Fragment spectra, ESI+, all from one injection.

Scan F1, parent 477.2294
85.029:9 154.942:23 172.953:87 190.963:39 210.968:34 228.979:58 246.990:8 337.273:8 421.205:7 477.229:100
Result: Low-mass fragments fit 85.029 C4H5O2+. Formula: undetermined. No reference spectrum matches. Observed at 403 s.

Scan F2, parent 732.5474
87.044:10[C4H7O2+] 89.060:100[C4H9O2+] 133.086:62[C6H13O3+] 177.112:21[C8H17O4+] 547.331:5[C24H51O13+]
Result: Tentatively CCCCCCCCCCCCOCCOCCOCCOCCOCCOCCOCCOCCOCCOCCOCCOCCO or a related isomer (C36H74O13, [M+NH4]+). Class: Organooxygen compounds. Observed at 410 s.
Chance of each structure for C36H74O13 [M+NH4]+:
  CCCCCCCCCCCCOCCOCCOCCOCCOCCOCCOCCOCCOCCOCCOCCOCCO: 0.59
  CCCCCCCCCCCCC(O)COCCOCCOCCOCCOCCOCCOCCOCCOCCOCCOCCO: 0.03
  none of these: 0.38

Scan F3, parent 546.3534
86.097:17[C5H12N+] 104.107:100[C5H14NO+] 146.982:18[C2H5NaO4P+] 184.073:7 341.305:8[C21H41O3+] 487.280:43[C23H45NaO7P+ (C3H9N lost)] 546.353:11[C26H54NNaO7P+ precursor]
Result: Likely formula C26H54NO7P ([M+Na]+, ion C26H54NNaO7P+). Class: Glycerophospholipids. Observed at 410 s.

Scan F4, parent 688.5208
87.044:8[C4H7O2+] 89.060:100[C4H9O2+] 133.086:62[C6H13O3+] 177.112:20[C8H17O4+] 503.307:6[C22H47O12+]
Result: Likely formula C34H70O12 ([M+NH4]+, ion C34H74NO12+). Class: Organooxygen compounds. Observed at 411 s.
Chance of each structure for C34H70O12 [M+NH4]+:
  CCCCCCCCCCCCOCCOCCOCCOCCOCCOCCOCCOCCOCCOCCOCCO: 0.36
  CCCCCCCCCCC(C)OCCOCCOCCOCCOCCOCCOCCOCCOCCOCCOCCO (in silico): 0.04
  none of these: 0.60

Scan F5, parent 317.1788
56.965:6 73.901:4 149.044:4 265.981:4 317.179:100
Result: Best ion formula, uncertain: C17H25N4S+. This scan alone may not settle the call. Observed at 411 s.

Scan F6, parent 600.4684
87.044:6[C4H7O2+] 89.060:100[C4H9O2+] 133.086:66[C6H13O3+] 177.112:20[C8H17O4+] 184.073:5 415.255:15[C18H39O10+]
Result: Likely Polidocanol, CCCCCCCCCCCCOCCOCCOCCOCCOCCOCCOCCOCCOCCO or a close isomer (C30H62O10, [M+NH4]+). Class: Organooxygen compounds. Observed at 412 s.
Chance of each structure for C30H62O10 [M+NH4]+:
  Polidocanol, CCCCCCCCCCCCOCCOCCOCCOCCOCCOCCOCCOCCOCCO: 0.86
  none of these: 0.14

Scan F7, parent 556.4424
89.060:100[C4H9O2+] 133.086:62[C6H13O3+] 177.112:18[C8H17O4+] 283.175:4[C12H27O7+] 371.228:17[C16H35O9+]
Result: Likely Octaethylene glycol monododecyl ether, CCCCCCCCCCCCOCCOCCOCCOCCOCCOCCOCCOCCO or a close isomer (C28H58O9, [M+NH4]+). Observed at 412 s.
Chance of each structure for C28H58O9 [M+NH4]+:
  Octaethylene glycol monododecyl ether, CCCCCCCCCCCCOCCOCCOCCOCCOCCOCCOCCOCCO: 0.74
  none of these: 0.26

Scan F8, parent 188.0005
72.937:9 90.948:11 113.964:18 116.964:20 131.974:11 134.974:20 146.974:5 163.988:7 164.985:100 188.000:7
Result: Reads as inorganic or metal-containing ion. Observed at 414 s.

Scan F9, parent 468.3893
62.060:19 75.044:8[C3H7O2+] 89.060:100 133.086:54 155.011:7 177.112:17 184.073:7 283.175:47[C12H27O7+]
Result: Likely formula C24H50O7 ([M+NH4]+, ion C24H54NO7+). Class: Organooxygen compounds. Observed at 414 s.
Chance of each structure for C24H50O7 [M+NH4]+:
  Hexaethylene glycol monododecyl ether, CCCCCCCCCCCCOCCOCCOCCOCCOCCOCCO: 0.15
  CCCCCCCCCCC(C)OCCOCCOCCOCCOCCOCCO (in silico): 0.05
  CCCCCCCC(CCCC)OCCOCCOCCOCCOCCOCCO: 0.04
  none of these: 0.76

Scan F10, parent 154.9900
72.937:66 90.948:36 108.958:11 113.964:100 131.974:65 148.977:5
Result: Reads as inorganic or metal-containing ion. Observed at 416 s.

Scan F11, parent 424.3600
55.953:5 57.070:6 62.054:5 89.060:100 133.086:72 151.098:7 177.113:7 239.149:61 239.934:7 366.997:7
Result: Low-mass fragments fit 133.086 C6H13O3+, 89.060 C4H9O2+, 57.070 C4H9+. Formula: undetermined. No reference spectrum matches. Observed at 416 s.

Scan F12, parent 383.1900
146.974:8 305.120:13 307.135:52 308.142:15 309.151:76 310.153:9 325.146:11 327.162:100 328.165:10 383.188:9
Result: Probably not a sample metabolite as such: iron adduct ion, FeC14H37N3O3S+. Observed at 419 s.

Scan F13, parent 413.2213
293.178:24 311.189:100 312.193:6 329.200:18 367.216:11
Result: Mass differences fit CH2O2 to 367.216. Candidate ion formulas, none certain: C19H33N4O4S+ 0.52. If right, neutral C19H32N4O4S, [M+H]+. If C19H33N4O4S+: fragments: 367.216 C18H31N4O2S+, 329.200 C15H29N4O2S+, 311.189 C15H27N4OS+, 293.178 C14H29O4S+. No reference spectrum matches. Observed at 419 s.

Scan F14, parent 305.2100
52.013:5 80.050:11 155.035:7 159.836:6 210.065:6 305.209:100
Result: Best ion formula, uncertain: C17H30NaO3+. This ion alone may not settle the call. Observed at 421 s.

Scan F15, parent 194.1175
58.066:21[C3H8N+] 111.968:7 130.967:5 131.002:6 135.044:63[C8H7O2+ (C3H9N lost)] 148.977:10 149.012:7 194.118:100[C11H16NO2+ precursor]
Result: The ion is C11H16NO2+. This scan alone may not settle the call. Observed at 421 s.
Chance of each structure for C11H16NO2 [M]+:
  (4-carboxyphenyl)methyl-trimethylazanium, C[N+](C)(C)Cc1ccc(C(=O)O)cc1: 0.47
  none of these: 0.53

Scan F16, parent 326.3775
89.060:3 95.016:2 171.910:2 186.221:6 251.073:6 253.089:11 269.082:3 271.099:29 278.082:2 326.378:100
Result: Best ion formula, uncertain: C22H48N+. Observed at 422 s.

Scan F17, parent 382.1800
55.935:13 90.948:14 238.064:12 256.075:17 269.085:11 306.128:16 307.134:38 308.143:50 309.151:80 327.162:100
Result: Probably not a sample metabolite as such: iron adduct ion, FeC16H37NO3Cl+. Observed at 422 s.

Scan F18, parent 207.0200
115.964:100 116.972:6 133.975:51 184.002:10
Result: Reads as inorganic or metal-containing ion. This scan alone may not settle the call. Observed at 422 s.

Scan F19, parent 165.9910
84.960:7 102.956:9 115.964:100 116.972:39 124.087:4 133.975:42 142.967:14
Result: Reads as inorganic or metal-containing ion. Observed at 423 s.

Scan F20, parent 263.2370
67.055:29[C5H7+] 81.070:44[C6H9+] 93.070:21[C7H9+] 95.086:53[C7H11+] 109.101:26[C8H13+] 121.101:22[C9H13+] 133.101:21[C10H13+] 135.117:19[C10H15+] 245.227:46[C18H29+ (H2O lost)] 263.237:100[C18H31O+ precursor]
Result: The ion is C18H31O+. Observed at 425 s.

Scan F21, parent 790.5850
87.044:21[C4H7O2+] 89.060:100[C4H9O2+] 133.086:59[C6H13O3+] 177.113:20[C8H17O4+]
Result: Likely formula C39H80O14 ([M+NH4]+, ion C39H84NO14+). Class: Organooxygen compounds. Observed at 428 s.
Chance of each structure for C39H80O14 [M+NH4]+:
  CCCCCCCCCCCCCOCCOCCOCCOCCOCCOCCOCCOCCOCCOCCOCCOCCOCCO: 0.30
  CCCCCCCCCCCC(C)OCCOCCOCCOCCOCCOCCOCCOCCOCCOCCOCCOCCOCCO (in silico): 0.04
  CC(C)CCCCCCCCCCOCCOCCOCCOCCOCCOCCOCCOCCOCCOCCOCCOCCOCCO: 0.04
  none of these: 0.62

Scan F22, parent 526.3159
57.070:20[C4H9+] 60.045:13[C2H6NO+] 71.086:15[C5H11+] 88.039:56[C3H6NO2+] 104.107:26[C5H14NO+] 106.050:32[C3H8NO3+] 155.010:36[C3H8O5P+] 184.074:29[C5H15NO4P+] 341.305:100[C21H41O3+] 361.251:13[C19H38O4P+]
Result: Tentatively the lipid LPS 18:0 (C24H48NO9P, [M+H]+). Observed at 429 s.

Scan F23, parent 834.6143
87.044:8[C4H7O2+] 89.060:100[C4H9O2+] 133.086:61[C6H13O3+] 175.098:4 177.113:15[C8H17O4+] 211.902:5 338.847:4 478.249:4[C18H40NO13+] 567.785:4
Result: Tentatively CCCCCCCCCCCCCOCCOCCOCCOCCOCCOCCOCCOCCOCCOCCOCCOCCOCCOCCO or a related isomer (C41H84O15, [M+NH4]+). Observed at 430 s.
Chance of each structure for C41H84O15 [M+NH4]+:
  CCCCCCCCCCCCCOCCOCCOCCOCCOCCOCCOCCOCCOCCOCCOCCOCCOCCOCCO: 0.66
  none of these: 0.34

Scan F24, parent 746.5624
87.044:14[C4H7O2+] 89.060:100[C4H9O2+] 133.086:63[C6H13O3+] 177.112:17[C8H17O4+]
Result: Likely formula C37H76O13 ([M+NH4]+, ion C37H80NO13+). Class: Organooxygen compounds. Observed at 432 s.
Chance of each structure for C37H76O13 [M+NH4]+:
  CCCCCCCCCCCCCOCCOCCOCCOCCOCCOCCOCCOCCOCCOCCOCCOCCO: 0.46
  CC(C)CCCCCCCCCCOCCOCCOCCOCCOCCOCCOCCOCCOCCOCCOCCOCCO: 0.04
  none of these: 0.50

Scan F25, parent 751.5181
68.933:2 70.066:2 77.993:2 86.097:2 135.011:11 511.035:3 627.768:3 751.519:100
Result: Low-mass fragments fit 86.097 C5H12N+, 70.066 C4H8N+. Formula: undetermined. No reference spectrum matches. Observed at 432 s.

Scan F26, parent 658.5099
87.044:6[C4H7O2+] 89.060:100[C4H9O2+] 133.086:64[C6H13O3+] 177.112:19[C8H17O4+] 459.281:8[C20H43O11+]
Result: Likely formula C33H68O11 ([M+NH4]+, ion C33H72NO11+). Class: Organooxygen compounds. Observed at 433 s.
Chance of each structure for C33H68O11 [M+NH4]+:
  C13-Alcohol-10-ethoxylate, CCCCCCCCCCCCCOCCOCCOCCOCCOCCOCCOCCOCCOCCOCCO: 0.23
  CCCCCCCCCCCC(C)OCCOCCOCCOCCOCCOCCOCCOCCOCCOCCO: 0.20
  CC(C)CCCCCCCCCCOCCOCCOCCOCCOCCOCCOCCOCCOCCOCCO: 0.05
  none of these: 0.52

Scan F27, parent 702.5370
87.044:7[C4H7O2+] 89.060:100[C4H9O2+] 131.071:4[C6H11O3+] 133.086:64[C6H13O3+] 177.112:17[C8H17O4+] 503.307:6[C22H47O12+]
Result: Best ion formula, uncertain: C35H76NO12+. Observed at 434 s.
Chance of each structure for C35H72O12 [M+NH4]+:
  CCCCCCCCCCCCCOCCOCCOCCOCCOCCOCCOCCOCCOCCOCCOCCO: 0.41
  none of these: 0.59

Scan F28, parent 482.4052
89.060:100 107.070:4[C4H11O3+] 133.086:60 177.112:14 283.175:37[C12H27O7+] 341.306:7
Result: Likely formula C25H52O7 ([M+NH4]+, ion C25H56NO7+). Class: Organooxygen compounds. Observed at 438 s.
Chance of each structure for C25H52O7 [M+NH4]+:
  CCCCCCCCCCCCCOCCOCCOCCOCCOCCOCCO: 0.27
  CCCCCCCCCCCC(C)OCCOCCOCCOCCOCCOCCO (in silico): 0.08
  none of these: 0.65

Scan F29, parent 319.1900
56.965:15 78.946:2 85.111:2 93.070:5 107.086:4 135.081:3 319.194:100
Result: Low-mass fragments fit 107.086 C8H11+, 93.070 C7H9+. Formula: undetermined. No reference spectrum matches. Observed at 440 s.

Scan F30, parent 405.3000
67.055:28[C5H7+] 81.070:40[C6H9+] 93.070:29[C7H9+] 95.086:37[C7H11+] 121.101:35[C9H13+] 133.101:32[C10H13+] 313.252:50[C22H33O+ (C3H8O3 lost)] 331.172:76 332.174:72 405.300:100[C25H41O4+ precursor]
Result: The ion is C25H41O4+. Class: Glycerolipids. Observed at 440 s.

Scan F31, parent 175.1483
81.070:13[C6H9+ (C7H10 lost)] 91.054:9[C7H7+ (C6H12 lost)] 93.070:19[C7H9+ (C6H10 lost)] 95.086:11[C7H11+ (C6H8 lost)] 119.086:14[C9H11+ (C4H8 lost)] 133.101:18[C10H13+ (C3H6 lost)] 133.930:10 147.117:13[C11H15+ (C2H4 lost)] 151.940:43 175.148:100[C13H19+ precursor]
Result: The ion is C13H19+. Observed at 441 s.

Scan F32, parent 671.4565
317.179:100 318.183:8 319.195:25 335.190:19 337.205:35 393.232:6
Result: Candidate ion formulas, none certain: C37H69O6P2+ 0.31. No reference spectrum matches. Observed at 441 s.

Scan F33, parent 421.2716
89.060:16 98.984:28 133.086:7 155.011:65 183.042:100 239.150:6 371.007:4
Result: Candidate ion formulas, none certain: C21H42O6P+ 0.76; C26H38NaO3+ 0.10. If right, neutral C21H41O6P, [M+H]+. If C21H42O6P+: main product ions: 183.042 C5H12O5P+, 155.011 C3H8O5P+, 98.984 H4O4P+. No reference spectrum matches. Observed at 442 s.

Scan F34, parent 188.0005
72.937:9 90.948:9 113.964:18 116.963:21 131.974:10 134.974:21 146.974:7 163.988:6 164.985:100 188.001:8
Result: Reads as inorganic or metal-containing ion. Observed at 444 s.

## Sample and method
Organism: Mus musculus
Instrument: Q Exactive
Material: ileum
Method: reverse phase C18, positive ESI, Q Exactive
Extract: methanol-water (1:1)
Dataset: ABX 3D Mouse Plates 1-16
